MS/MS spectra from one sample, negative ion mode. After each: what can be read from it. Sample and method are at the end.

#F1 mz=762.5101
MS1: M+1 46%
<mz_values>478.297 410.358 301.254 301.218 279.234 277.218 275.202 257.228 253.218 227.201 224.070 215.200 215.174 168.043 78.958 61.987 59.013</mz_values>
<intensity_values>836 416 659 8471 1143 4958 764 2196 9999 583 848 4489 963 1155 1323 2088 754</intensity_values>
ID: Best ion formula, uncertain: C43H73NO8P-. This spectrum alone may not be enough to confirm it. RT 503 s.
Assigned peaks: 478.297 C23H45NO7P- | 301.254 C21H33O- | 301.218 C20H29O2- | 279.234 C18H31O2- | 277.218 C18H29O2- | 275.202 C18H27O2- | 257.228 C19H29- | 253.218 C16H29O2- | 224.070 C7H15NO5P- | 168.043 C8H8O4-•

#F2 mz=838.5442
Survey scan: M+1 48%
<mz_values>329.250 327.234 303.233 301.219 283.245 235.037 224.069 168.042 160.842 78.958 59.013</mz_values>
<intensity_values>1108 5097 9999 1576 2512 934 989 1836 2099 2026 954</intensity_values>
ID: C49H77NO8P-; most likely C49H78NO8P as [M-H]-. No structure assigned. Likely class: Glycerophospholipids. RT 503 s.
Assigned peaks: 329.250 C22H33O2- | 327.234 C22H31O2- | 303.233 C20H31O2- | 301.219 C20H29O2- | 283.245 C21H31- | 224.069 C7H15NO5P-
Structure candidates for C49H78NO8P [M-H]-, most likely first: 0.20 CCC=CCC=CCC=CCC=CCC=CCC=CCCC(=O)OC(COC(=O)CCCCCCC=CCC=CCC=CCC=CCC)COP(=O)(O)OCCN(C)C | 0.18 CCC=CCC=CCC=CCC=CCC=CCC=CCCC(=O)OCC(COP(=O)(O)OCCN(C)C)OC(=O)CCCCCCC=CCC=CCC=CCC=CCC | 0.62 other

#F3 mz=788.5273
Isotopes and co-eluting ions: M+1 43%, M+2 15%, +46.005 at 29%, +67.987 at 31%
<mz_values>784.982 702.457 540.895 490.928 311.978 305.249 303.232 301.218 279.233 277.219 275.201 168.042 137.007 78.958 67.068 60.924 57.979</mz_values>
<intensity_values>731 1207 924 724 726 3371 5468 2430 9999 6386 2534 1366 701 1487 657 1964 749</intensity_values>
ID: C45H75NO8P-; most likely C45H76NO8P as [M-H]-. No structure assigned. Likely class: Glycerophospholipids. This scan alone may not settle the call. RT 504 s.
Assigned peaks: 305.249 C20H33O2- | 301.218 C20H29O2- | 279.233 C18H31O2- | 277.219 C18H29O2-
Structure candidates for C45H76NO8P [M-H]-, most likely first: 0.24 CCC=CCC=CCC=CCC=CCC=CCCCC(=O)OC(COC(=O)CCCCCCCC=CCC=CCCCCC)COP(=O)(O)OCCN(C)C | 0.19 CCC=CCC=CCC=CCC=CCC=CCCCC(=O)OCC(COP(=O)(O)OCCN(C)C)OC(=O)CCCCCCCC=CCC=CCCCCC | 0.57 other

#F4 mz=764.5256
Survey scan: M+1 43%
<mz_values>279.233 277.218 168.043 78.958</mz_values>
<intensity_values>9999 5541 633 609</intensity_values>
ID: C43H75NO8P-; most likely C43H76NO8P as [M-H]-. No structure assigned. Likely class: Glycerophospholipids. RT 516 s.
Assigned peaks: 279.233 C18H31O2- | 277.218 C18H29O2- | 168.043 C4H11NO4P-
Structure candidates for C43H76NO8P [M-H]-, most likely first: 0.30 CCC=CCC=CCC=CCCCCCCCC(=O)OCC(COP(=O)(O)OCCN(C)C)OC(=O)CCCCCCCC=CCC=CCCCCC | 0.70 other

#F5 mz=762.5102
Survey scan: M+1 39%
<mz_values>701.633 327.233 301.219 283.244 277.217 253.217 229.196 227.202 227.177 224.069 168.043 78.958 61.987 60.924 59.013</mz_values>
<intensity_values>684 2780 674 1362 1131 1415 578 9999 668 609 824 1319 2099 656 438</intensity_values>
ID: Best ion formula, uncertain: C43H73NO8P-. This spectrum alone may not be enough to confirm it. RT 516 s.
Assigned peaks: 327.233 C22H31O2- | 301.219 C20H29O2- | 283.244 C21H31- | 253.217 C16H29O2- | 229.196 C17H25- | 227.202 C14H27O2-

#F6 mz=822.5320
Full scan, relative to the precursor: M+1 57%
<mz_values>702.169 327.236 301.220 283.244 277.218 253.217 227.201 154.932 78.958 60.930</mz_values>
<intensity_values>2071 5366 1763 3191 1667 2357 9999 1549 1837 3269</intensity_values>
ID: Best ion formula, uncertain: C45H77NO10P-. Another ion of the same compound would help confirm this. RT 524 s.

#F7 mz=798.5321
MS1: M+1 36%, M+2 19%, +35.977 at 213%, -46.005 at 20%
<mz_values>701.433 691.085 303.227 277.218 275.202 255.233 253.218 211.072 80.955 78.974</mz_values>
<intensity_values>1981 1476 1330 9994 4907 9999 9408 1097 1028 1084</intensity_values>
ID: Best ion formula, uncertain: C43H77NO10P-. Likely class: Glycerophospholipids. RT 526 s.
Assigned peaks: 701.433 C36H64NO10P-• | 277.218 C18H29O2- | 275.202 C18H27O2- | 255.233 C16H31O2- | 253.218 C16H29O2-

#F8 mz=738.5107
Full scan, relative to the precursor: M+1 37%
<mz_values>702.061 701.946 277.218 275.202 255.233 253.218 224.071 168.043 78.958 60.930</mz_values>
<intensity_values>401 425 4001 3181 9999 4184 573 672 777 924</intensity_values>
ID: Best ion formula, uncertain: C41H73NO8P-. RT 528 s.
Assigned peaks: 277.218 C18H29O2- | 275.202 C18H27O2- | 255.233 C16H31O2- | 253.218 C16H29O2- | 168.043 C4H11NO4P-

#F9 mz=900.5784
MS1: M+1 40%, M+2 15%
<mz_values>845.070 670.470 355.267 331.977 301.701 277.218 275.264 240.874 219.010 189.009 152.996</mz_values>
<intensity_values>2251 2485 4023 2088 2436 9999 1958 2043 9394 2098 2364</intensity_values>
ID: Probably PC 42:9, C50H82NO8P, as [M+HCOO]-. RT 530 s.
Assigned peaks: 355.267 C24H35O2- | 277.218 C18H29O2- | 275.264 C19H33N-• | 152.996 C3H6O5P-

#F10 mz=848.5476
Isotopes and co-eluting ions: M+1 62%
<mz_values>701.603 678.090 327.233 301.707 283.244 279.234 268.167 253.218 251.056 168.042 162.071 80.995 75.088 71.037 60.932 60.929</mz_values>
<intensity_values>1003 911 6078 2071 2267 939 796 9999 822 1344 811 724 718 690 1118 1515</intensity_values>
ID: C47H79NO10P-; most likely C46H78NO8P as [M+HCOO]-. No structure assigned. Likely class: Glycerophospholipids. This scan alone may not settle the call. RT 532 s.
Assigned peaks: 327.233 C22H31O2- | 283.244 C21H31- | 279.234 C18H31O2- | 253.218 C16H29O2- | 251.056 C12H11O6-

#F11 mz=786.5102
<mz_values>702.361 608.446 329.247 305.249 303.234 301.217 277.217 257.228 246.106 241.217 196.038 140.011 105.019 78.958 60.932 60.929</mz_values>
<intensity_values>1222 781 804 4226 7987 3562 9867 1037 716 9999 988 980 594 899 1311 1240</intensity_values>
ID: Best ion formula, uncertain: C45H73NO8P-. Likely class: Glycerophospholipids. The spectrum may be mixed. RT 536 s.
Assigned peaks: 608.446 C35H63NO5P- | 305.249 C20H33O2- | 303.234 C20H31O2- | 277.217 C18H29O2- | 257.228 C19H29- | 241.217 C15H29O2- | 196.038 C5H11NO5P- | 105.019 C3H5O4-

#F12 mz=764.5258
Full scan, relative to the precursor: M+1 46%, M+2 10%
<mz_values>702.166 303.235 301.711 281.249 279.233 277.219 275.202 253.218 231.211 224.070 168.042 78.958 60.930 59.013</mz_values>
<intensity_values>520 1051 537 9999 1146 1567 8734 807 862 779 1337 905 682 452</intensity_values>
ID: C43H75NO8P-; most likely C43H76NO8P as [M-H]-. No structure assigned. Likely class: Glycerophospholipids. RT 537 s.
Assigned peaks: 303.235 C20H31O2- | 281.249 C18H33O2- | 279.233 C18H31O2- | 277.219 C18H29O2- | 275.202 C18H27O2- | 253.218 C16H29O2- | 224.070 C7H15NO5P-
Structure candidates for C43H76NO8P [M-H]-, most likely first: 0.23 CCC=CCC=CCC=CCC=CCCCCC(=O)OC(COC(=O)CCCCCCCCCC=CCCCCCC)COP(=O)(O)OCCN(C)C | 0.77 other

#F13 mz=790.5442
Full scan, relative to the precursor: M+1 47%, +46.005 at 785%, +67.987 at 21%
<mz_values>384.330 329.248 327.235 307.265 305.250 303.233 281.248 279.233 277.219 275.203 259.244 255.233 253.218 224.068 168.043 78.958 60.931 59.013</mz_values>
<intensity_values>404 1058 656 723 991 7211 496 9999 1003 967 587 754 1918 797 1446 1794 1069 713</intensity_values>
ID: C45H77NO8P-; most likely C45H78NO8P as [M-H]-. No structure assigned. Likely class: Glycerophospholipids. RT 546 s.
Assigned peaks: 384.330 C26H42NO- | 327.235 C22H31O2- | 307.265 C20H35O2- | 305.250 C20H33O2- | 303.233 C20H31O2- | 279.233 C18H31O2- | 277.219 C18H29O2- | 275.203 C18H27O2- | 259.244 C19H31- | 255.233 C16H31O2- | 253.218 C16H29O2- | 168.043 C4H11NO4P-
Structure candidates for C45H78NO8P [M-H]-, most likely first: 0.30 PE-NMe2(20:4(5Z,8Z,11Z,14Z)/18:2(9Z,12Z)), CCCCCC=CCC=CCC=CCC=CCCCC(=O)OCC(COP(=O)(O)OCCN(C)C)OC(=O)CCCCCCCC=CCC=CCCCCC | 0.29 PE-NMe2(18:2(9Z,12Z)/20:4(5Z,8Z,11Z,14Z)), CCCCCC=CCC=CCC=CCC=CCCCC(=O)OC(COC(=O)CCCCCCCC=CCC=CCCCCC)COP(=O)(O)OCCN(C)C | 0.41 other

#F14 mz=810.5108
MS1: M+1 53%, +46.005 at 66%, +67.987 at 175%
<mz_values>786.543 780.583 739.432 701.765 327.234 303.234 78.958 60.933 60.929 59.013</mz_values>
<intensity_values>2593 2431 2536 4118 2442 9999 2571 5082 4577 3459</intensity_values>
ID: Composition C47H73NO8P-; not identified further. This scan alone may not settle the call. RT 546 s.

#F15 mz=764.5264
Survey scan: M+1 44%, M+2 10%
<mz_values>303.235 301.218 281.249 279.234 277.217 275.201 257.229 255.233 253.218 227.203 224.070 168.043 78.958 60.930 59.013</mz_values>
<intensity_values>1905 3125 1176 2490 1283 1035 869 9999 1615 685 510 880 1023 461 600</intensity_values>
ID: Tentatively CCC=CCC=CCC=CCC=CCC=CCCCC(=O)OCC(COP(=O)(O)OCCN(C)C)OC(=O)CCCCCCCCCCCCCCC or a related isomer (C43H76NO8P, [M-H]-). Likely class: Glycerophospholipids. RT 548 s.
Assigned peaks: 303.235 C20H31O2- | 301.218 C20H29O2- | 281.249 C18H33O2- | 279.234 C18H31O2- | 277.217 C18H29O2- | 257.229 C19H29- | 255.233 C16H31O2- | 253.218 C16H29O2- | 227.203 C14H27O2- | 224.070 C7H15NO5P- | 168.043 C4H11NO4P-
Structure candidates for C43H76NO8P [M-H]-, most likely first: 0.18 CCC=CCC=CCC=CCC=CCC=CCCCC(=O)OC(COC(=O)CCCCCCCCCCCCCCC)COP(=O)(O)OCCN(C)C | 0.18 CCC=CCC=CCC=CCC=CCC=CCCCC(=O)OCC(COP(=O)(O)OCCN(C)C)OC(=O)CCCCCCCCCCCCCCC | 0.03 CCC=CCC=CCC=CCC=CCCCCC(=O)OCC(COP(=O)(O)OCCN(C)C)OC(=O)CCCCCCCC=CCCCCCCCC | 0.61 other

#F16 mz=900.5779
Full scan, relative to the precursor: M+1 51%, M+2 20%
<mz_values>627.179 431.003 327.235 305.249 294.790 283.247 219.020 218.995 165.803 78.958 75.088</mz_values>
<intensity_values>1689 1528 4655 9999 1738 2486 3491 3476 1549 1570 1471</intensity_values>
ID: Probably PC 42:9, C50H82NO8P, as [M+HCOO]-. RT 552 s.
Assigned peaks: 327.235 C22H31O2- | 305.249 C20H33O2-

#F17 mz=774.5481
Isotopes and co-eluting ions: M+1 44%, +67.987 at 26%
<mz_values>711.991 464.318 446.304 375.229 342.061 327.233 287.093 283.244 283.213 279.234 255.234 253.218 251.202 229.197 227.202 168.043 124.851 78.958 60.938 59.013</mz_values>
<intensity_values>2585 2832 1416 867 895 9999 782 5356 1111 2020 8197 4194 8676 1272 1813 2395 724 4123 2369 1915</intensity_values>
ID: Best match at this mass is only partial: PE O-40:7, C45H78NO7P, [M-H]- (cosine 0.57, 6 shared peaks). RT 554 s.

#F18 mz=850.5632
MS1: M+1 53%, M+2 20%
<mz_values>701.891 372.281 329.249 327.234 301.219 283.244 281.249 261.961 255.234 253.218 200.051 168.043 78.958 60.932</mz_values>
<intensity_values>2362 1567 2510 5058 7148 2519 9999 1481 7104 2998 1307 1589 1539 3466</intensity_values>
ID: Probably PC 38:6, C46H80NO8P, as [M+HCOO]-. This scan alone may not settle the call. RT 564 s.
Assigned peaks: 329.249 C22H33O2- | 327.234 C22H31O2- | 301.219 C20H29O2- | 283.244 C21H31- | 281.249 C18H33O2- | 255.234 C16H31O2- | 253.218 C16H29O2- | 168.043 C4H11NO4P-

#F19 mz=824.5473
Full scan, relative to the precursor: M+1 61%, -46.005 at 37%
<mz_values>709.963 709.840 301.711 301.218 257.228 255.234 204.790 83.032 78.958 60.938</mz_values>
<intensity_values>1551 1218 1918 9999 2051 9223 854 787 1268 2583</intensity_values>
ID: Composition C45H79NO10P-; not identified further. Likely class: Glycerophospholipids. This scan alone may not settle the call. RT 566 s.
Assigned peaks: 301.218 C20H29O2- | 257.228 C19H29- | 255.234 C16H31O2-

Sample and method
Organism: Danio rerio
Mass spectrometer: Thermo Q Exactive HF-X Orbitrap
This injection: material: muscle; method: reversed phase C18, positive/negative switching, lipidomics; genotype: wild type; time: 4 weeks; chromatography: Reversed phase; ACQUITY UPLC BEH C18 (100 x 2.1mm,1.7um)
Study: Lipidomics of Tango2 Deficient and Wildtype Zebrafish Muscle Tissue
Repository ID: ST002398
